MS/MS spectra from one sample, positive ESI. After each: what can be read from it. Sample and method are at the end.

{"title": "F1", "precursor": 920.4830, "z": "1+", "peakList": {"197.0809": [100, "C10H13O4+"], "109.0285": [36, "C6H5O2+"], "267.1226": [33, "C14H19O5+"], "71.0495": [24, "C4H7O+"], "198.0843": 18, "127.0391": [16, "C6H7O3+"], "169.0497": [13, "C8H9O4+"], "239.0914": [10, "C12H15O5+"], "492.4052": [10, "C30H54NO4+"], "268.1265": 8, "110.0318": 5}}
ID: Tentatively CC(C)C(=O)OCC1OC(OC2C(COC(=O)C(C)C)OC(OC(=O)C(C)C)C(OC(=O)C(C)C)C2OC(=O)C(C)C)C(OC(=O)C(C)C)C(OC(=O)C(C)C)C1OC(=O)C(C)C or a related isomer (C44H70O19, [M+NH4]+). (p = 0.51). Elutes at 343 s.
Candidates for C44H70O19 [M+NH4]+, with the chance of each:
CC(C)C(=O)OCC1OC(OC2(COC(=O)C(C)C)OC(COC(=O)C(C)C)C(OC(=O)C(C)C)C2OC(=O)C(C)C)C(OC(=O)C(C)C)C(OC(=O)C(C)C)C1OC(=O)C(C)C 24%
CC(C)C(=O)OCC1OC(OC2OC(COC(=O)C(C)C)C(OC(=O)C(C)C)C(OC(=O)C(C)C)C2OC(=O)C(C)C)C(OC(=O)C(C)C)C(OC(=O)C(C)C)C1OC(=O)C(C)C 11%
CC(C)C(=O)OCC1OC(OC2C(COC(=O)C(C)C)OC(OC(=O)C(C)C)C(OC(=O)C(C)C)C2OC(=O)C(C)C)C(OC(=O)C(C)C)C(OC(=O)C(C)C)C1OC(=O)C(C)C 10%
CCCC(=O)OCC1OC(OC2C(COC(=O)CCC)OC(OC(=O)CCC)C(OC(=O)CCC)C2OC(=O)CCC)C(OC(=O)CCC)C(OC(=O)CCC)C1OC(=O)CCC 6%
CCCC(=O)OCC1OC(OC2(COC(=O)CCC)OC(COC(=O)CCC)C(OC(=O)CCC)C2OC(=O)CCC)C(OC(=O)CCC)C(OC(=O)CCC)C1OC(=O)CCC 6%
none of these 43%

{"title": "F2", "precursor": 382.3323, "z": "1+", "peakList": {"72.0811": [100, "C4H10N+"], "118.0863": [85, "C5H12NO2+"], "87.0442": [45, "C4H7O2+"], "81.0701": [7, "C6H9+"], "95.0855": [6, "C7H11+"], "59.0497": [6, "C3H7O+"], "382.3330": [6, "precursor"], "109.1012": [5, "C8H13+"], "55.0548": [5, "C4H7+"], "83.0857": [5, "C6H11+"], "116.0707": [4, "C5H10NO2+"], "69.0702": 4, "121.1012": 4, "336.3256": 3, "135.1173": 3}}
ID: A weak lead: FA 18:1 amide of valine, C23H43NO3, [M+H]+. (p = 0.59). Elutes at 343 s.

{"title": "F3", "precursor": 267.1214, "z": "1+", "peakList": {"197.0809": [100, "C10H13O4+"], "71.0495": [20, "C4H7O+"], "127.0391": [15, "C6H7O3+"], "95.0856": [9, "C7H11+"], "81.0702": [9, "C6H9+"], "209.1176": [9, "C12H17O3+"], "69.0702": [7, "C5H9+"], "109.1014": [6, "C8H13+"], "57.0704": [6, "C4H9+"], "83.0857": [6, "C6H11+"], "249.1470": 6, "109.0284": [5, "C6H5O2+"], "97.1013": [5, "C7H13+"], "107.0855": [5, "C8H11+"], "111.0804": [5, "C7H11O+"], "67.0545": [5, "C5H7+"], "99.0440": [4, "C5H7O2+"], "71.0859": [4, "C5H11+"], "98.9840": 4, "121.1013": 4, "198.0843": 4, "191.1064": 4, "135.1166": 3, "93.0699": 3, "164.9846": 3, "147.1167": 3, "79.0544": 3, "85.0650": 3}}
ID: Ion C14H19O5+, likely [M+H]+ of C14H18O5; structure open. A better scan would help confirm this. (p = 0.82). Elutes at 344 s.

{"title": "F4", "precursor": 554.4360, "z": "1+", "peakList": {"81.0701": [100, "C6H9+"], "73.0288": [92, "C3H5O2+"], "89.0598": 82, "95.0856": [74, "C7H11+"], "57.0704": [64, "C4H9+"], "133.0861": 61, "71.0859": [58, "C5H11+"], "428.3526": 57, "93.0700": [51, "C7H9+"], "83.0857": [48, "C6H11+"], "109.1012": [46, "C8H13+"], "121.1012": 46, "135.1168": 45, "67.0546": [44, "C5H7+"], "69.0702": [44, "C5H9+"], "107.0856": [42, "C8H11+"], "163.1120": [41, "C11H15O+"], "85.1014": [39, "C6H13+"], "151.0756": [36, "C9H11O2+"], "429.3546": 35, "133.1013": 35, "119.0855": [34, "C9H11+"], "97.1012": [31, "C7H13+"], "145.1013": [31, "C11H13+"], "159.1018": [29, "C8H15O3+"], "123.1168": [29, "C9H15+"], "99.0441": [28, "C5H7O2+"], "147.1169": [27, "C11H15+"]}}
ID: Ion C32H60NO6+, likely [M+NH4]+ of C32H56O6; structure open. (p = 0.87). Elutes at 345 s.

{"title": "F5", "precursor": 430.3311, "z": "1+", "peakList": {"120.0809": [100, "C8H10N+"], "166.0862": [74, "C9H12NO2+"], "167.0704": [37, "C9H11O3+"], "69.0702": [24, "C5H9+"], "151.0755": [14, "C9H11O2+"], "83.0857": [12, "C6H11+"], "95.0856": [11, "C7H11+"], "81.0701": [10, "C6H9+"], "97.1013": [8, "C7H13+"], "109.1013": [7, "C8H13+"], "165.0912": [7, "C10H13O2+"], "57.0704": [6, "C4H9+"], "168.0739": 5, "111.1169": [5, "C8H15+"], "71.0859": [5, "C5H11+"], "55.0548": [4, "C4H7+"], "191.1069": 4, "193.0864": 4, "149.0598": 4, "430.3370": 3, "93.0700": 3, "207.1018": 3, "123.1169": 3}}
ID: A weak lead: FA 18:1 amide of phenylalanine, C27H43NO3, [M+H]+. (p = 0.50). Elutes at 345 s.

{"title": "F6", "precursor": 482.3800, "z": "1+", "peakList": {"95.0855": [100, "C7H11+"], "81.0701": [93, "C6H9+"], "97.1012": [90, "C7H13+"], "123.0805": [86, "C8H11O+"], "125.0961": [72, "C8H13O+"], "57.0704": [60, "C4H9+"], "83.0857": [55, "C6H11+"], "447.3471": [52, "C28H47O4+"], "71.0859": [49, "C5H11+"], "109.1013": [48, "C8H13+"], "189.1122": [42, "C9H17O4+"], "107.0855": [38, "C8H11+"], "67.0546": [37, "C5H7+"], "69.0702": [36, "C5H9+"], "55.0548": [36, "C4H7+"], "221.1538": [33, "C14H21O2+"], "85.1013": [30, "C6H13+"], "79.0544": [28, "C6H7+"], "121.1012": 26, "93.0699": [24, "C7H9+"], "141.0911": [23, "C8H13O2+"], "123.1167": [21, "C9H15+"], "161.1327": [21, "C12H17+"], "133.1013": 21, "101.0597": [20, "C5H9O2+"], "411.3257": [19, "C28H43O2+"], "227.1277": [19, "C12H19O4+"], "119.0856": [19, "C9H11+"]}}
ID: Tentative composition C28H52NO5+. Another ion of the same compound would help confirm this. (p = 0.60). Elutes at 346 s.

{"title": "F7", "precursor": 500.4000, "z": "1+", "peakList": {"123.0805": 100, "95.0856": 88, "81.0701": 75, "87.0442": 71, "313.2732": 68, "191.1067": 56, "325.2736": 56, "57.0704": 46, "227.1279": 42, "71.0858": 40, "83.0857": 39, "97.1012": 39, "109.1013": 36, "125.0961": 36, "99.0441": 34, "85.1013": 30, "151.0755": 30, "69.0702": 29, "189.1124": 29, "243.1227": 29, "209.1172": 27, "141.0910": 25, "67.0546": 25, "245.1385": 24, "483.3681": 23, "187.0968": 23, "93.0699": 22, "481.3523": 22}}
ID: Fragments with one fitting formula: 109.1013 C8H13+, 97.1012 C7H13+, 95.0856 C7H11+, 93.0699 C7H9+, 87.0442 C4H7O2+, 85.1013 C6H13+, 83.0857 C6H11+, 81.0701 C6H9+, 71.0858 C5H11+, 69.0702 C5H9+, 67.0546 C5H7+, 57.0704 C4H9+. Formula: undetermined. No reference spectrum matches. Elutes at 346 s.

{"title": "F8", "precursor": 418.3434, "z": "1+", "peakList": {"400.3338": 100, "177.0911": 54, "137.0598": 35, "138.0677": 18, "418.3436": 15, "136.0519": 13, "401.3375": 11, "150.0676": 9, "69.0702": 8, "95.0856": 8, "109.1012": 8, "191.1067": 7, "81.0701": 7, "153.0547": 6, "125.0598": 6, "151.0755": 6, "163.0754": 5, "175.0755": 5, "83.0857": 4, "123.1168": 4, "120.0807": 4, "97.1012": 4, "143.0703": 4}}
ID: Neutral losses: H2O to 400.3338. Fragments with one fitting formula: 109.1012 C8H13+, 95.0856 C7H11+, 81.0701 C6H9+, 69.0702 C5H9+. Formula candidates: C25H44N3O2+ (91% of fragment height); C23H49NO3P+ (95% of fragment height). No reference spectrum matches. Elutes at 346 s.

{"title": "F9", "precursor": 574.4304, "z": "1+", "peakList": {"313.2731": [100, "C19H37O3+"], "283.1537": [96, "C15H23O5+"], "539.3945": [69, "C31H55O7+"], "227.1280": [64, "C12H19O4+"], "181.1224": [61, "C11H17O2+"], "191.1067": [56, "C12H15O2+"], "163.1119": [50, "C11H15O+"], "301.1641": [45, "C15H25O6+"], "111.0441": [38, "C6H7O2+"], "95.0856": [31, "C7H11+"], "109.1013": [30, "C8H13+"], "81.0701": [30, "C6H9+"], "153.1275": [25, "C10H17O+"], "57.0704": [25, "C4H9+"], "121.1012": 24, "71.0859": [24, "C5H11+"], "67.0547": [22, "C5H7+"], "135.1169": 21, "245.1384": [16, "C12H21O5+"], "209.1174": [16, "C12H17O3+"], "85.1013": [15, "C6H13+"], "145.1012": [15, "C11H13+"], "83.0857": [14, "C6H11+"], "69.0702": [12, "C5H9+"], "93.0700": [11, "C7H9+"], "173.0963": [11, "C12H13O+"], "107.0856": [11, "C8H11+"], "147.1168": [9, "C11H15+"]}}
ID: Tentative composition C31H60NO8+. Elutes at 346 s.

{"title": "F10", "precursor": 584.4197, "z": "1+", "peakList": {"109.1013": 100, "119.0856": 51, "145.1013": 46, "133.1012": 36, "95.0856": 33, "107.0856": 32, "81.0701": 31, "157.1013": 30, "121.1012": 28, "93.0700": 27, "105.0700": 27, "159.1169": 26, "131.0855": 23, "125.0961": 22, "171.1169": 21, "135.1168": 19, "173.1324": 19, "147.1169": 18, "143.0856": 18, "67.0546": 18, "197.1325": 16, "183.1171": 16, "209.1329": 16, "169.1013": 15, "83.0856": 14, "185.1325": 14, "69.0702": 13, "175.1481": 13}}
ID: Fragments with one fitting formula: 173.1324 C13H17+, 171.1169 C13H15+, 169.1013 C13H13+, 159.1169 C12H15+, 157.1013 C12H13+, 147.1169 C11H15+, 145.1013 C11H13+, 143.0856 C11H11+, 131.0855 C10H11+, 119.0856 C9H11+, 109.1013 C8H13+, 107.0856 C8H11+, 105.0700 C8H9+, 95.0856 C7H11+, 93.0700 C7H9+, 83.0856 C6H11+, 81.0701 C6H9+, 69.0702 C5H9+, 67.0546 C5H7+. Formula: undetermined. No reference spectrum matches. Elutes at 347 s.

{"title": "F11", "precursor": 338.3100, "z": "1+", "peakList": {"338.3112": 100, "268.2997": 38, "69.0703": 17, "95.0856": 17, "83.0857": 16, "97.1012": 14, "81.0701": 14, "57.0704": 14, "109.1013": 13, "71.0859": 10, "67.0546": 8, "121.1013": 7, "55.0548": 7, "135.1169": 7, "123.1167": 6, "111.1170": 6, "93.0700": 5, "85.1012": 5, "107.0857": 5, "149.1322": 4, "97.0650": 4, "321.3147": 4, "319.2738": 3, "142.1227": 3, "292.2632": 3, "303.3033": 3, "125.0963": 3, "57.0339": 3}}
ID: Fragments with one fitting formula: 123.1167 C9H15+, 111.1170 C8H15+, 109.1013 C8H13+, 107.0857 C8H11+, 97.1012 C7H13+, 95.0856 C7H11+, 93.0700 C7H9+, 85.1012 C6H13+, 83.0857 C6H11+, 81.0701 C6H9+, 71.0859 C5H11+, 69.0703 C5H9+, 67.0546 C5H7+, 57.0704 C4H9+, 57.0339 C3H5O+, 55.0548 C4H7+. Formula: undetermined. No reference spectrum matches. Elutes at 347 s.

{"title": "F12", "precursor": 529.3276, "z": "1+", "peakList": {"529.3273": [100, "precursor"], "178.0499": [61, "C9H8NO3+"], "70.0655": [45, "C4H8N+"], "275.1024": [26, "C14H15N2O4+"], "128.0706": [23, "C6H10NO2+"], "321.1080": [21, "C15H17N2O6+"], "69.0703": [16, "C5H9+"], "150.0550": [14, "C8H8NO2+"], "55.0548": [14, "C4H7+"], "83.0857": [13, "C6H11+"], "100.0757": [10, "C5H10NO+"], "97.1012": [9, "C7H13+"], "116.0707": [9, "C5H10NO2+"], "95.0856": [8, "C7H11+"], "140.0707": [7, "C7H10NO2+"], "336.2895": [7, "C21H38NO2+"], "81.0701": [7, "C6H9+"], "57.0704": [7, "C4H9+"], "109.1012": [5, "C8H13+"], "71.0859": [4, "C5H11+"], "137.0234": [4, "C7H5O3+"], "93.0700": [3, "C7H9+"], "67.0547": [3, "C5H7+"], "121.1013": 3, "119.0854": [3, "C9H11+"], "123.0442": [3, "C7H7O2+"], "84.0809": [3, "C5H10N+"], "107.0855": [3, "C8H11+"]}}
ID: Tentative composition C30H45N2O6+. Likely class: Carboxylic acids and derivatives. (p = 0.70). Elutes at 347 s.

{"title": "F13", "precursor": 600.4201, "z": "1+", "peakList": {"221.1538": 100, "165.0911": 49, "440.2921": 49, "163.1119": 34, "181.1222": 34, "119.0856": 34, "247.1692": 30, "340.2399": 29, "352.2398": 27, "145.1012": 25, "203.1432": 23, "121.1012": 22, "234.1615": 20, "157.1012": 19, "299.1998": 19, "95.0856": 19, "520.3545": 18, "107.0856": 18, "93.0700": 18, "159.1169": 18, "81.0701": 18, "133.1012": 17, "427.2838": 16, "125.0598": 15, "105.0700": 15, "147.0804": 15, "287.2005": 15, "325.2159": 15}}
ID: Fragments with one fitting formula: 159.1169 C12H15+, 157.1012 C12H13+, 145.1012 C11H13+, 119.0856 C9H11+, 107.0856 C8H11+, 105.0700 C8H9+, 95.0856 C7H11+, 93.0700 C7H9+, 81.0701 C6H9+. Formula: undetermined. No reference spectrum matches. Elutes at 348 s.

{"title": "F14", "precursor": 483.3680, "z": "1+", "peakList": {"125.0961": [100, "C8H13O+"], "97.1013": [99, "C7H13+"], "483.3685": [90, "precursor"], "189.1122": [73, "C9H17O4+"], "81.0701": [62, "C6H9+"], "95.0856": [60, "C7H11+"], "83.0857": [55, "C6H11+"], "57.0704": [48, "C4H9+"], "71.0859": [44, "C5H11+"], "107.0856": [35, "C8H11+"], "227.1279": [33, "C12H19O4+"], "109.1013": [32, "C8H13+"], "85.1014": [31, "C6H13+"], "67.0547": [30, "C5H7+"], "55.0548": [27, "C4H7+"], "69.0703": [25, "C5H9+"], "447.3484": [23, "C28H47O4+"], "93.0700": [19, "C7H9+"], "123.1167": [18, "C9H15+"], "79.0545": [14, "C6H7+"], "121.1012": 14, "135.1165": 11, "209.1171": [11, "C12H17O3+"], "135.0804": [10, "C9H11O+"], "171.1015": [10, "C9H15O3+"], "101.0596": [10, "C5H9O2+"], "145.1011": [10, "C11H13+"], "111.0802": [9, "C7H11O+"]}}
ID: Tentative composition C28H51O6+. May be an in-source fragment. (p = 0.82). Elutes at 348 s.

{"title": "F15", "precursor": 518.4025, "z": "1+", "peakList": {"227.1280": [100, "C12H19O4+"], "483.3679": [76, "C28H51O6+"], "313.2730": [73, "C19H37O3+"], "245.1383": [58, "C12H21O5+"], "125.0961": [56, "C8H13O+"], "189.1122": [55, "C9H17O4+"], "97.1012": [45, "C7H13+"], "95.0855": [37, "C7H11+"], "81.0701": [32, "C6H9+"], "83.0857": [31, "C6H11+"], "57.0704": [29, "C4H9+"], "71.0859": [23, "C5H11+"], "109.1012": [20, "C8H13+"], "67.0546": [19, "C5H7+"], "85.1014": [17, "C6H13+"], "99.0440": [17, "C5H7O2+"], "107.0856": [16, "C8H11+"], "69.0702": [16, "C5H9+"], "55.0548": [14, "C4H7+"], "213.1124": [13, "C11H17O4+"], "171.1017": [11, "C9H15O3+"], "123.0806": [10, "C8H11O+"], "123.1170": [10, "C9H15+"], "93.0702": [9, "C7H9+"], "327.2907": [8, "C20H39O3+"], "111.0805": [8, "C7H11O+"], "79.0544": [8, "C6H7+"], "447.3481": [8, "C28H47O4+"]}}
ID: Tentative composition C28H56NO7+. Elutes at 349 s.

{"title": "F16", "precursor": 925.4399, "z": "1+", "peakList": {"197.0809": [100, "C10H13O4+"], "109.0285": [47, "C6H5O2+"], "219.0631": [46, "C10H12NaO4+"], "71.0495": [23, "C4H7O+"], "127.0390": [16, "C6H7O3+"], "307.1145": [13, "C14H20NaO6+"], "198.0841": 11, "483.2201": 10, "267.1226": [9, "C14H19O5+"], "181.0837": [9, "C8H14NaO3+"], "395.1678": 8, "81.0337": [6, "C5H5O+"], "59.0496": [6, "C3H7O+"], "199.0862": 5, "465.2075": 4, "925.4468": [4, "precursor"], "289.1046": 3}}
ID: Ion C44H70NaO19+, likely [M+Na]+ of C44H70O19; structure open. (p = 0.76). Elutes at 350 s.
Candidates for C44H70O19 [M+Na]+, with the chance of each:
CC(C)C(=O)OCC1OC(OC2(COC(=O)C(C)C)OC(COC(=O)C(C)C)C(OC(=O)C(C)C)C2OC(=O)C(C)C)C(OC(=O)C(C)C)C(OC(=O)C(C)C)C1OC(=O)C(C)C 24%
CCCC(=O)OCC1OC(OC2C(COC(=O)CCC)OC(COC(=O)CCC)(OC(=O)CCC)C2OC(=O)CCC)C(OC(=O)CCC)C(OC(=O)CCC)C1OC(=O)CCC 11%
CC(C)C(=O)OCC1OC(OC2C(COC(=O)C(C)C)OC(OC(=O)C(C)C)C(OC(=O)C(C)C)C2OC(=O)C(C)C)C(OC(=O)C(C)C)C(OC(=O)C(C)C)C1OC(=O)C(C)C 8%
CC(C)C(=O)OCC1OC(OC2OC(COC(=O)C(C)C)C(OC(=O)C(C)C)C(OC(=O)C(C)C)C2OC(=O)C(C)C)C(OC(=O)C(C)C)C(OC(=O)C(C)C)C1OC(=O)C(C)C 7%
CCCC(=O)OCC1OC(OC2(COC(=O)CCC)OC(COC(=O)CCC)C(OC(=O)CCC)C2OC(=O)CCC)C(OC(=O)CCC)C(OC(=O)CCC)C1OC(=O)CCC 7%
none of these 43%

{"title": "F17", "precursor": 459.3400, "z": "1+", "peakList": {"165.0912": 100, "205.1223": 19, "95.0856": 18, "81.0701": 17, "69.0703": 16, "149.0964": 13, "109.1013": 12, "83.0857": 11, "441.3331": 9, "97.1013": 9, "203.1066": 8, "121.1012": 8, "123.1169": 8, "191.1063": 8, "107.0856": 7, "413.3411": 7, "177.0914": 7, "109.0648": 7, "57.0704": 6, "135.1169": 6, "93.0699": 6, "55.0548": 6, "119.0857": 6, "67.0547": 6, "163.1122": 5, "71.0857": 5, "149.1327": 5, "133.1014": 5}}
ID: Fragments with one fitting formula: 163.1122 C11H15O+, 149.0964 C10H13O+, 123.1169 C9H15+, 119.0857 C9H11+, 109.1013 C8H13+, 107.0856 C8H11+, 97.1013 C7H13+, 95.0856 C7H11+, 93.0699 C7H9+, 83.0857 C6H11+, 81.0701 C6H9+, 69.0703 C5H9+, 67.0547 C5H7+, 57.0704 C4H9+, 55.0548 C4H7+. Formula candidates: C24H47N2O6+ (96% of fragment height). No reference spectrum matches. Elutes at 350 s.

{"title": "F18", "precursor": 270.2788, "z": "1+", "peakList": {"270.2790": [100, "precursor"], "57.0704": [33, "C4H9+"], "71.0859": [27, "C5H11+"], "85.1013": [15, "C6H13+"], "95.0859": [9, "C7H11+"], "69.0702": [7, "C5H9+"], "81.0700": [6, "C6H9+"], "109.1011": [6, "C8H13+"], "133.1010": 5, "121.1012": 5, "83.0857": [4, "C6H11+"], "123.0804": 2, "67.0547": [2, "C5H7+"], "55.0548": [2, "C4H7+"], "123.1171": [2, "C9H15+"], "111.0803": [2, "C7H11O+"], "107.0854": [2, "C8H11+"], "97.1012": [2, "C7H13+"], "151.1122": 2, "135.1163": 2, "93.0702": [2, "C7H9+"], "119.0856": 2, "125.0961": [2, "C8H13O+"], "91.0544": 1, "105.0699": 1, "147.1172": 1, "175.1121": 1, "99.0447": 1}}
ID: Tentative composition C17H36NO+. (p = 0.79). Elutes at 350 s.

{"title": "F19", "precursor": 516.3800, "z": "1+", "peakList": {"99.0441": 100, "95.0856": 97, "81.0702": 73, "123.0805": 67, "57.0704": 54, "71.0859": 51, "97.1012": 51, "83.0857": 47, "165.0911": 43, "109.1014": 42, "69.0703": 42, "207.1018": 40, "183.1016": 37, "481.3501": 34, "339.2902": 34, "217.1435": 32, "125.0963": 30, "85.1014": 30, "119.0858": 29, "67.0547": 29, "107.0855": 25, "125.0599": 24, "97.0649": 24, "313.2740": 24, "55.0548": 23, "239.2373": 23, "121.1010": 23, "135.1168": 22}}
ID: Fragments with one fitting formula: 119.0858 C9H11+, 109.1014 C8H13+, 107.0855 C8H11+, 97.1012 C7H13+, 95.0856 C7H11+, 85.1014 C6H13+, 83.0857 C6H11+, 81.0702 C6H9+, 71.0859 C5H11+, 69.0703 C5H9+, 67.0547 C5H7+, 57.0704 C4H9+, 55.0548 C4H7+. Formula candidates: C28H55NO5P+ (96% of fragment height). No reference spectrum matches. Elutes at 350 s.

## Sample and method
Species: Homo sapiens
Instrument: Q Exactive
Preparation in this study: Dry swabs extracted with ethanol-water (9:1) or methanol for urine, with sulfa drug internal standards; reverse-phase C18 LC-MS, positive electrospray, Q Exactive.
Material: feces
Extract: ethanol-water (9:1)
Method: C18 positive ESI, Q Exactive
Clinical group: healthy
Study: Amerindians UrbanizationGradient
Keywords: feces, urine, skin, urban
Accession: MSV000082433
